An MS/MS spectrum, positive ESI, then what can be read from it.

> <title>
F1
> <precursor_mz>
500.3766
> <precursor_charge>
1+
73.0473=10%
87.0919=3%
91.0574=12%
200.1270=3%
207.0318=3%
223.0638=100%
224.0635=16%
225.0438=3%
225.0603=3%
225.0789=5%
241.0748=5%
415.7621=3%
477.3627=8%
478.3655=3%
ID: Likely siloxane background ion. Confidence 0.95. tR 8.1 min.

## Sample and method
Instrument: Q Exactive
Run type: pooled QC
Study: Nicotine Feeding Response Metabolomics
Keywords: nicotine, untargetted metabolomics
